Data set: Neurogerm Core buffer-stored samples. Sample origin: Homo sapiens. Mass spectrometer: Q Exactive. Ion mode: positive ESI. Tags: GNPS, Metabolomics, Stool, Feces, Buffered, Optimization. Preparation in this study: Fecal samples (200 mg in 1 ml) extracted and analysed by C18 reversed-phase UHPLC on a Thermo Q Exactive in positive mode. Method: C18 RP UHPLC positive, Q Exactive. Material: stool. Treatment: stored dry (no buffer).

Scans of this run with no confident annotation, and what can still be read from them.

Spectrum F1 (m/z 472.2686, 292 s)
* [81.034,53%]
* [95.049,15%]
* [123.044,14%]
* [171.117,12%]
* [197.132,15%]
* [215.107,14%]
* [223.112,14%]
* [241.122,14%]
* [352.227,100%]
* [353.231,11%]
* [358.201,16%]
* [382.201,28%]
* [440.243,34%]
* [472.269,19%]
Likely formula C27H37NO6 ([M+H]+, ion C27H38NO6+). (p = 0.81).
Peak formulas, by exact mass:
  472.269 = precursor
  440.243 = C26H34NO5+ (CH4O lost)
  382.201 = C23H28NO4+ (C4H10O2 lost)
  358.201 = C21H28NO4+
  352.227 = C23H30NO2+
  241.122 = C16H17O2+
  223.112 = C16H15O+
  215.107 = C14H15O2+
  197.132 = C15H17+
  171.117 = C13H15+
  123.044 = C7H7O2+
  95.049 = C6H7O+
  81.034 = C5H5O+

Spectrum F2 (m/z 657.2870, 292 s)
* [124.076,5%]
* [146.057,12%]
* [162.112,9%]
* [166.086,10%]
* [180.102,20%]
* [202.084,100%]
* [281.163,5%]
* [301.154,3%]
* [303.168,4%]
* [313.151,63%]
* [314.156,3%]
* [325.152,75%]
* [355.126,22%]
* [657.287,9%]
Likely formula C34H42N4O8 ([M+Na]+, ion C34H42N4NaO8+). Another ion of the same compound would help confirm this. (p = 0.79).
Peak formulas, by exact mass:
  657.287 = precursor
  202.084 = C10H13NNaO2+
  180.102 = C10H14NO2+
  166.086 = C9H12NO2+
  162.112 = C7H16NO3+
  146.057 = C7H9NNaO+
  124.076 = C7H10NO+

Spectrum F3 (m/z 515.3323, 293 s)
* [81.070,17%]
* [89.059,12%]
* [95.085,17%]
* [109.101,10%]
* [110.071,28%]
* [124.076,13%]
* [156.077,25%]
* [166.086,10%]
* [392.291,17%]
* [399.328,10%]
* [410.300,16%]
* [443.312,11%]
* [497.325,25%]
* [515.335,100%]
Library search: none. Ranked ion formulas (unconfirmed): C27H43N6O4+, score 0.12. Low-mass fragments fit 124.076 C7H10NO+, 110.071 C5H8N3+, 109.101 C8H13+, 95.085 C7H11+, 89.059 C4H9O2+, 81.070 C6H9+.

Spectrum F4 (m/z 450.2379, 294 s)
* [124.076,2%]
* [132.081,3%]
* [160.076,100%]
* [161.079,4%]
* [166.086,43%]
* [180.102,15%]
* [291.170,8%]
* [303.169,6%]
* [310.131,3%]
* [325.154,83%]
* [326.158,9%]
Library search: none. Ranked ion formulas (unconfirmed): C26H32N3O4+, score 0.80. Top candidate: [M+H]+ of C26H31N3O4. Assuming C26H32N3O4+: assigned ions: 325.154 C19H21N2O3+, 303.169 C17H23N2O3+, 291.170 C16H23N2O3+, 180.102 C10H14NO2+, 166.086 C9H12NO2+, 160.076 C10H10NO+.

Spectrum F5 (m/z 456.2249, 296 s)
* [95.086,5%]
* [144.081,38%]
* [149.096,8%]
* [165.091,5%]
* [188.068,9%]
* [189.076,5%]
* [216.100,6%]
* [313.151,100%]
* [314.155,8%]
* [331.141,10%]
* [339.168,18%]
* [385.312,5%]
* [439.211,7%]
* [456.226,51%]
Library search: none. No formula scored well. Low-mass fragments fit 149.096 C10H13O+, 144.081 C10H10N+, 95.086 C7H11+.

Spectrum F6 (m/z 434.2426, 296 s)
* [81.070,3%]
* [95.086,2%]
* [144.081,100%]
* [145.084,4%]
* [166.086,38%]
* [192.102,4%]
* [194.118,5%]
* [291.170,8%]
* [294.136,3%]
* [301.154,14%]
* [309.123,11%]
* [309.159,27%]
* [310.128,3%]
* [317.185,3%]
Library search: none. Ranked ion formulas (unconfirmed): C26H32N3O3+, score 0.66. Top candidate: [M+H]+ of C26H31N3O3. Assuming C26H32N3O3+: main product ions: 309.159 C19H21N2O2+, 309.123 C18H17N2O3+, 301.154 C17H21N2O3+, 291.170 C16H23N2O3+, 194.118 C11H16NO2+, 166.086 C9H12NO2+, 144.081 C10H10N+.

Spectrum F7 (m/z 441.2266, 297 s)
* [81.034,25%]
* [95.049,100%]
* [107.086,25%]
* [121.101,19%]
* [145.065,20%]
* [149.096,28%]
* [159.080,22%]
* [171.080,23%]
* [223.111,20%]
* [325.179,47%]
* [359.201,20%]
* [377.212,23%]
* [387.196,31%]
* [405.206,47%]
Best ion formula, uncertain: C26H33O6+. (p = 0.56).
Candidates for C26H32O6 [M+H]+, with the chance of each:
  Deacetylgedunin, CC1(C)C(=O)C=CC2(C)C1CC(O)C1(C)C2CCC2(C)C(c3ccoc3)OC(=O)C3OC321 (20%)
  CC1(C)OC(=O)C=CC2(C)C1C(O)C(=O)C1(C)C2CCC2(C)C(c3ccoc3)CC3OC321 (13%)
  CC1(C)OC(=O)C=CC2(C)C1CC(=O)C1(C)C2C(O)CC2(C)C(c3ccoc3)CC3OC321 (7%)
  not listed (60%)
Peak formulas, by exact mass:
  405.206 = C26H29O4+ (2 H2O lost)
  387.196 = C26H27O3+ (3 H2O lost)
  377.212 = C25H29O3+ (CH2O2 + H2O lost)
  359.201 = C25H27O2+ (CH6O4 lost)
  325.179 = C21H25O3+
  223.111 = C16H15O+
  171.080 = C12H11O+
  159.080 = C11H11O+
  149.096 = C10H13O+
  145.065 = C10H9O+
  121.101 = C9H13+
  107.086 = C8H11+
  95.049 = C6H7O+
  81.034 = C5H5O+

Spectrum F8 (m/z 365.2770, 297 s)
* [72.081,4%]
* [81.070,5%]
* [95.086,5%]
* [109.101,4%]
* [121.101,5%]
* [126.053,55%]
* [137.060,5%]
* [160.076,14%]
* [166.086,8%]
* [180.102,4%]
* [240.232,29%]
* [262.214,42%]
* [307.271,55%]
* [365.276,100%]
[M+Na]+ of C19H38N2O3; probably Lauramidopropyl betaine, CCCCCCCCCCCC(=O)NCCC[N+](C)(C)CC(=O)[O-] or a near isomer. Class: Carboxylic acids and derivatives. (p = 0.89).
Candidates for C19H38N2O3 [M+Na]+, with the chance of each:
  Lauramidopropyl betaine, CCCCCCCCCCCC(=O)NCCC[N+](C)(C)CC(=O)[O-] (89%)
  not listed (11%)
Peak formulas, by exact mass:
  365.276 = precursor
  307.271 = C17H36N2NaO+ (C2H2O2 lost)
  262.214 = C15H29NNaO+
  240.232 = C15H30NO+
  180.102 = C10H14NO2+
  166.086 = C9H12NO2+
  137.060 = C8H9O2+
  126.053 = C4H9NNaO2+
  121.101 = C9H13+
  109.101 = C8H13+
  95.086 = C7H11+
  81.070 = C6H9+
  72.081 = C4H10N+

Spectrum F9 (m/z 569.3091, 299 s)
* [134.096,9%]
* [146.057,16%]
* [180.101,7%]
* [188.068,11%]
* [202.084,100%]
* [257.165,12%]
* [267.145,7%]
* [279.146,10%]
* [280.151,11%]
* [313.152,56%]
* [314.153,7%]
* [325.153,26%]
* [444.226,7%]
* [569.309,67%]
Best ion formula, uncertain: C32H42N4NaO4+. (p = 0.66).
Peak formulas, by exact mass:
  569.309 = precursor
  325.153 = C17H22N2NaO3+
  313.152 = C16H22N2NaO3+
  280.151 = C13H23NNaO4+
  257.165 = C16H21N2O+
  202.084 = C10H13NNaO2+
  188.068 = C9H11NNaO2+
  180.101 = C10H14NO2+
  146.057 = C7H9NNaO+
  134.096 = C9H12N+

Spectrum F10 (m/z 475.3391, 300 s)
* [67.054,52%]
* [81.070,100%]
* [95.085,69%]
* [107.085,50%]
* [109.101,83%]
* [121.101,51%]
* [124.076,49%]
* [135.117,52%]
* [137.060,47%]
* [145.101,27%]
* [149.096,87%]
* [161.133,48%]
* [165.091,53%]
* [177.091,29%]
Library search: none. No formula scored well. Low-mass fragments fit 161.133 C12H17+, 149.096 C10H13O+, 145.101 C11H13+, 135.117 C10H15+, 124.076 C7H10NO+, 121.101 C9H13+, 109.101 C8H13+, 107.085 C8H11+, 95.085 C7H11+, 81.070 C6H9+, 67.054 C5H7+.

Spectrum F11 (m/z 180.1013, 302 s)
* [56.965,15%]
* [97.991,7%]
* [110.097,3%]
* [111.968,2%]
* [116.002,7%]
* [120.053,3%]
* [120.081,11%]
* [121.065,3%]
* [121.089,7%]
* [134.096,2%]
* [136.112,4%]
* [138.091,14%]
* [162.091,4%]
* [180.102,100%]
Composition C10H14NO2+; not identified further. (p = 0.99).
Peak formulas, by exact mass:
  180.102 = precursor
  162.091 = C10H12NO+ (H2O lost)
  138.091 = C8H12NO+ (C2H2O lost)
  136.112 = C9H14N+ (CO2 lost)
  134.096 = C9H12N+ (CH2O2 lost)
  121.089 = C8H11N+•
  121.065 = C8H9O+ (C2H5NO lost)
  120.081 = C8H10N+ (C2H4O2 lost)
  110.097 = C7H12N+ (C3H2O2 lost)

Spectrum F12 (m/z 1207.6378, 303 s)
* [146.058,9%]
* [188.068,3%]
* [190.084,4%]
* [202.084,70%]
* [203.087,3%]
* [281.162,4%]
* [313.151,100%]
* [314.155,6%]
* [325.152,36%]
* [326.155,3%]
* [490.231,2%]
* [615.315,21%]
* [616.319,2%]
Best ion formula, uncertain: C66H88N8NaO12+. (p = 0.58).
Candidates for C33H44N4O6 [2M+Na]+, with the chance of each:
  Urobilinogen, CCC1=C(C)C(Cc2[nH]c(Cc3[nH]c(CC4NC(=O)C(C)=C4CC)c(C)c3CCC(=O)O)c(CCC(=O)O)c2C)NC1=O (30%)
  not listed (70%)
Peak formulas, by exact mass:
  146.058 = C7H9NNaO+

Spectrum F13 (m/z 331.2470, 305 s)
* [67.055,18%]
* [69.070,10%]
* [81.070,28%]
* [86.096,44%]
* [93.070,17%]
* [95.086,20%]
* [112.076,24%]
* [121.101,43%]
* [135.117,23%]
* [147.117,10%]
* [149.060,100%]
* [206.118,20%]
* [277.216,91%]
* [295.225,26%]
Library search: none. No formula scored well. Losses from the precursor: 2 H2O to 295.225, 3 H2O to 277.216. Low-mass fragments fit 147.117 C11H15+, 135.117 C10H15+, 121.101 C9H13+, 95.086 C7H11+, 93.070 C7H9+, 86.096 C5H12N+, 81.070 C6H9+, 69.070 C5H9+, 67.055 C5H7+.

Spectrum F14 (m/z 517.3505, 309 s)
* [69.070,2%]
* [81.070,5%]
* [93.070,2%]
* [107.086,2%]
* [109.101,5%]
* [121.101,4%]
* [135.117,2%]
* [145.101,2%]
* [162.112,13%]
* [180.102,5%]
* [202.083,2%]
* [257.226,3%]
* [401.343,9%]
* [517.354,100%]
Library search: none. No formula scored well. Low-mass fragments fit 145.101 C11H13+, 135.117 C10H15+, 121.101 C9H13+, 109.101 C8H13+, 107.086 C8H11+, 93.070 C7H9+, 81.070 C6H9+, 69.070 C5H9+.

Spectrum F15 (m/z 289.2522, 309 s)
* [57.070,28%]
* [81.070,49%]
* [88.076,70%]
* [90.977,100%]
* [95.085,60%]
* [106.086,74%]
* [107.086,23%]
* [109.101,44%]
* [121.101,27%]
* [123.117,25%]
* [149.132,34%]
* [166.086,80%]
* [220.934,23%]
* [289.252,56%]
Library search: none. No formula scored well. Low-mass fragments fit 149.132 C11H17+, 123.117 C9H15+, 121.101 C9H13+, 109.101 C8H13+, 107.086 C8H11+, 95.085 C7H11+, 88.076 C4H10NO+, 81.070 C6H9+, 57.070 C4H9+.

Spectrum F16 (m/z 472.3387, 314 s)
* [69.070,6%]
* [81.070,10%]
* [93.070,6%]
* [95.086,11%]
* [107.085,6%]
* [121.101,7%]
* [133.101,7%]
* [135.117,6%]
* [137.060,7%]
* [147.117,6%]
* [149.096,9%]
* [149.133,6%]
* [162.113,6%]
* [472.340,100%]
Best ion formula, uncertain: C29H46NO4+. The call may need more than this one scan. (p = 0.61).
Peak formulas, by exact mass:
  472.340 = precursor
  162.113 = C7H16NO3+
  149.133 = C11H17+
  149.096 = C10H13O+
  147.117 = C11H15+
  137.060 = C8H9O2+
  135.117 = C10H15+
  133.101 = C10H13+
  121.101 = C9H13+
  107.085 = C8H11+
  95.086 = C7H11+
  93.070 = C7H9+
  81.070 = C6H9+
  69.070 = C5H9+

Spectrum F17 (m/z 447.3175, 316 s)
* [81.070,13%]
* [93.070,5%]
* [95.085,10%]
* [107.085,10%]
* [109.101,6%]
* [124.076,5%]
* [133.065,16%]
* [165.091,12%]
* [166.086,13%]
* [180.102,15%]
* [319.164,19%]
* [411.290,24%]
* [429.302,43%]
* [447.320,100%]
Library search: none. No formula scored well. Low-mass fragments fit 124.076 C7H10NO+, 109.101 C8H13+, 107.085 C8H11+, 95.085 C7H11+, 93.070 C7H9+, 81.070 C6H9+.

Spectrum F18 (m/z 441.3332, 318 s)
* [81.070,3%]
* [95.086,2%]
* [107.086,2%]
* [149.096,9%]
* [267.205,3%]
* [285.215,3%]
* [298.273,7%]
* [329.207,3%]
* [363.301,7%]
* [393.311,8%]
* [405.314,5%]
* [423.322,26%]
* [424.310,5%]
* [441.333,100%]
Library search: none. Ranked ion formulas (unconfirmed): C24H45N2O5+, score 0.86. Top candidate: [M+H]+ of C24H44N2O5. Assuming C24H45N2O5+: main product ions: 423.322 C24H43N2O4+, 393.311 C23H41N2O3+, 363.301 C22H39N2O2+, 329.207 C16H29N2O5+, 298.273 C18H36NO2+, 267.205 C15H27N2O2+, 149.096 C10H13O+, 107.086 C8H11+, 95.086 C7H11+, 81.070 C6H9+. Losses from the precursor: H2O to 423.322, 2 H2O to 405.314.

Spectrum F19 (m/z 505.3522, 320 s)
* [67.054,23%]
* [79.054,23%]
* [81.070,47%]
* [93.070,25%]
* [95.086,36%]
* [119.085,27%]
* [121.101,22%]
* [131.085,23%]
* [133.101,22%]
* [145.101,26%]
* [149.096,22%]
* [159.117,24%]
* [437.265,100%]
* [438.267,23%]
Composition C30H49O6+; not identified further. (p = 1.00).
Peak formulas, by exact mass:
  159.117 = C12H15+
  149.096 = C10H13O+
  145.101 = C11H13+
  133.101 = C10H13+
  131.085 = C10H11+
  121.101 = C9H13+
  119.085 = C9H11+
  95.086 = C7H11+
  93.070 = C7H9+
  81.070 = C6H9+
  79.054 = C6H7+
  67.054 = C5H7+

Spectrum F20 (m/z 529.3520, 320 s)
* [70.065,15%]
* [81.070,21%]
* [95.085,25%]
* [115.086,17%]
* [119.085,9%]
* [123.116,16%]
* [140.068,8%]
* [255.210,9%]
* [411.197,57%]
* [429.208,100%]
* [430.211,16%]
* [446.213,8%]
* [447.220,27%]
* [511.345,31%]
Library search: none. No formula scored well. Low-mass fragments fit 123.116 C9H15+, 119.085 C9H11+, 115.086 C5H11N2O+, 95.085 C7H11+, 81.070 C6H9+, 70.065 C4H8N+.

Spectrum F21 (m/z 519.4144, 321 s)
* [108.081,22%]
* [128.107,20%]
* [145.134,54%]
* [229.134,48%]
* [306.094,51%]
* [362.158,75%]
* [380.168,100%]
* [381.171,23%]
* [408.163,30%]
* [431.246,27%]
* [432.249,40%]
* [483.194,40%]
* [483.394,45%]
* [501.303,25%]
Composition C31H55N2O4+; not identified further. This scan alone may not settle the call.

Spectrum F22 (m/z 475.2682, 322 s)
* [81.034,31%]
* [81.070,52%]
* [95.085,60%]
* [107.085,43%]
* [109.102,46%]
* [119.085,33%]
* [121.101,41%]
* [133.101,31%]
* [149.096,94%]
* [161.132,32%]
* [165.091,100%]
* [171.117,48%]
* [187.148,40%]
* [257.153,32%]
Best ion formula, uncertain: C27H39O7+. (p = 0.62).
Peak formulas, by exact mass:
  257.153 = C17H21O2+
  187.148 = C14H19+
  171.117 = C13H15+
  165.091 = C10H13O2+
  161.132 = C12H17+
  149.096 = C10H13O+
  133.101 = C10H13+
  121.101 = C9H13+
  119.085 = C9H11+
  109.102 = C8H13+
  107.085 = C8H11+
  95.085 = C7H11+
  81.070 = C6H9+
  81.034 = C5H5O+

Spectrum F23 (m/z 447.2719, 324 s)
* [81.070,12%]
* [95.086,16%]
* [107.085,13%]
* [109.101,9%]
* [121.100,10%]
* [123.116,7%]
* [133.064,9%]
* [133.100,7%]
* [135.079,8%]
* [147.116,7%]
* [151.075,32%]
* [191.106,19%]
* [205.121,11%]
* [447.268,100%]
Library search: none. No formula scored well. Low-mass fragments fit 133.100 C10H13+, 123.116 C9H15+, 121.100 C9H13+, 109.101 C8H13+, 107.085 C8H11+, 95.086 C7H11+, 81.070 C6H9+.

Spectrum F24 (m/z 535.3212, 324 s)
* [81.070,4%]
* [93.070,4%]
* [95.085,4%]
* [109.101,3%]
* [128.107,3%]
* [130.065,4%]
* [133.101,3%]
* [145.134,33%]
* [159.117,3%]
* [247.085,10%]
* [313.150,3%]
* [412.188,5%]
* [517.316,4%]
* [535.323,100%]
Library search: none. Ranked ion formulas (unconfirmed): C25H47N2O10+, score 0.15. Low-mass fragments fit 159.117 C12H15+, 145.134 C7H17N2O+, 133.101 C10H13+, 130.065 C9H8N+, 109.101 C8H13+, 95.085 C7H11+, 93.070 C7H9+, 81.070 C6H9+.

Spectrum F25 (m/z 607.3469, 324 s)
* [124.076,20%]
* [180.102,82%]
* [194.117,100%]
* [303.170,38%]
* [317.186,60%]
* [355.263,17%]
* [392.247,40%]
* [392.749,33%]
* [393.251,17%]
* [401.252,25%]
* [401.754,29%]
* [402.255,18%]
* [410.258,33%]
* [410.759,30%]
Best ion formula, uncertain: C34H47N4O6+. (p = 0.58).
Peak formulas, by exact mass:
  410.258 = C28H32N3+
  401.252 = C19H35N3O6+•
  392.247 = C25H32N2O2+•
  355.263 = C24H35O2+
  317.186 = C18H25N2O3+
  303.170 = C17H23N2O3+
  194.117 = C11H16NO2+
  180.102 = C10H14NO2+
  124.076 = C7H10NO+

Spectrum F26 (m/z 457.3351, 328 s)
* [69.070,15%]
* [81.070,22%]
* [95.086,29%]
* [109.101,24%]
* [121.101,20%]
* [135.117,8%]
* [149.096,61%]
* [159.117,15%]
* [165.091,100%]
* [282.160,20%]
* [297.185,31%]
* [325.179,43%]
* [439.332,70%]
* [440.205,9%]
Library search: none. No formula scored well. Low-mass fragments fit 159.117 C12H15+, 135.117 C10H15+, 121.101 C9H13+, 109.101 C8H13+, 95.086 C7H11+, 81.070 C6H9+, 69.070 C5H9+.

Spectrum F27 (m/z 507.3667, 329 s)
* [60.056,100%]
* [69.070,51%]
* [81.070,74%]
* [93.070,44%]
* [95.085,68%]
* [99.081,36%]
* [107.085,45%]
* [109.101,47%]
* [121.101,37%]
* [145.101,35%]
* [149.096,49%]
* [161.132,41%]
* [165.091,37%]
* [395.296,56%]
Likely formula C30H50O6 ([M+H]+, ion C30H51O6+). (p = 0.70).
Peak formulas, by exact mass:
  395.296 = C27H39O2+
  165.091 = C10H13O2+
  161.132 = C12H17+
  149.096 = C10H13O+
  145.101 = C11H13+
  121.101 = C9H13+
  109.101 = C8H13+
  107.085 = C8H11+
  99.081 = C6H11O+
  95.085 = C7H11+
  93.070 = C7H9+
  81.070 = C6H9+
  69.070 = C5H9+

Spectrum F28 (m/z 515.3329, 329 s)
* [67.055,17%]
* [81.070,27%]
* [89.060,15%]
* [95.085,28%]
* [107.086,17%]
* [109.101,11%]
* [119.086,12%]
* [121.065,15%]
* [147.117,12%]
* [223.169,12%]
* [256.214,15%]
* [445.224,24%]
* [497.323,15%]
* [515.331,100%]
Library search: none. No formula scored well. Losses from the precursor: H2O to 497.323. Low-mass fragments fit 147.117 C11H15+, 121.065 C8H9O+, 119.086 C9H11+, 109.101 C8H13+, 107.086 C8H11+, 95.085 C7H11+, 89.060 C4H9O2+, 81.070 C6H9+, 67.055 C5H7+.

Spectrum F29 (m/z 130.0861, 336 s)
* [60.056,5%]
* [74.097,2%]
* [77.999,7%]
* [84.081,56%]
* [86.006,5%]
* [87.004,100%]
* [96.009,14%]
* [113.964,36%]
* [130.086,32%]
Best ion formula, uncertain: C6H12NO2+. Possibly formed in the source. Much of the strong signal is not assigned to this ion.
